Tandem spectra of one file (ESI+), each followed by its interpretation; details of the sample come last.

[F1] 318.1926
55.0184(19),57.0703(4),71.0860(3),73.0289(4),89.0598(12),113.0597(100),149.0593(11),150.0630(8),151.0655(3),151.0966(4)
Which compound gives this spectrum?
Likely formula C15H24O6 ([M+NH4]+, ion C15H28NO6+). (p = 0.87). Retention 4.6 min.
Candidates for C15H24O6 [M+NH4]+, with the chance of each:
  0.31 C=CC(=O)OCC(C)OCC(C)OC(C)COC(=O)C=C
  0.25 2-[2-(2-prop-2-enoyloxypropoxy)propoxy]propyl prop-2-enoate, C=CC(=O)OCC(C)OCC(C)OCC(C)OC(=O)C=C
  0.05 C=CC(=O)OC(C)COCC(C)OCC(C)OC(=O)C=C
  0.04 3-[3-(3-prop-2-enoyloxypropoxy)propoxy]propyl prop-2-enoate, C=CC(=O)OCCCOCCCOCCCOC(=O)C=C
  0.35 none of these
Peak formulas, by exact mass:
  55.0184: C3H3O+
  57.0703: C4H9+
  89.0598: C4H9O2+
  113.0597: C6H9O2+
  149.0593: C9H9O2+
  151.0966: C6H15O4+

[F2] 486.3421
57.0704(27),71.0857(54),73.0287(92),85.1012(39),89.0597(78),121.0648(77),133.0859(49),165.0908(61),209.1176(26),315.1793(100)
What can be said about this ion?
Likely formula C26H44O7 ([M+NH4]+, ion C26H48NO7+). (p = 0.81). Retention 4.8 min.
Peak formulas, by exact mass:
  57.0704: C4H9+
  71.0857: C5H11+
  73.0287: C3H5O2+
  85.1012: C6H13+
  121.0648: C8H9O+
  165.0908: C10H13O2+
  209.1176: C12H17O3+
  315.1793: C16H27O6+

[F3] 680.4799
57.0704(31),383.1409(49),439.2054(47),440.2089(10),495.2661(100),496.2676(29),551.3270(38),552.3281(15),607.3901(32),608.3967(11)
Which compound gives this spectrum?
Likely Tris(2,4-di-tert-butylphenyl)phosphate, CC(C)(C)c1ccc(OP(=O)(Oc2ccc(C(C)(C)C)cc2C(C)(C)C)Oc2ccc(C(C)(C)C)cc2C(C)(C)C)c(C(C)(C)C)c1 (C42H63O4P, [M+NH4]+). Class: Organic phosphoric acids and derivatives. (p = 0.84). Retention 6.6 min.
Candidates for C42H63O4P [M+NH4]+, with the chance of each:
  0.84 Tris(2,4-di-tert-butylphenyl)phosphate, CC(C)(C)c1ccc(OP(=O)(Oc2ccc(C(C)(C)C)cc2C(C)(C)C)Oc2ccc(C(C)(C)C)cc2C(C)(C)C)c(C(C)(C)C)c1
  0.16 none of these
Peak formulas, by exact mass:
  57.0704: C4H9+ (*C(C)(C)C)
  383.1409: C22H24O4P+
  439.2054: C26H32O4P+
  495.2661: C30H40O4P+
  551.3270: C34H48O4P+
  607.3901: C38H56O4P+ loss of C4H11N
  608.3967: C38H57O4P+•

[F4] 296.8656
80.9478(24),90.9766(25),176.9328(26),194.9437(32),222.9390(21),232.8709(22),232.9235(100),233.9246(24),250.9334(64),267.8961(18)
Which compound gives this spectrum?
Ion formula probably C8H3BrNaO2S2+. Some main peaks are unassigned, so the spectrum may be mixed. Retention 7.8 min.

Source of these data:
Organism: Homo sapiens
Acquired on: Q Exactive
Sample metadata: extract: ethanol-water (9:1); method: C18 reverse phase, positive ESI, Q Exactive; run type: standard
MassIVE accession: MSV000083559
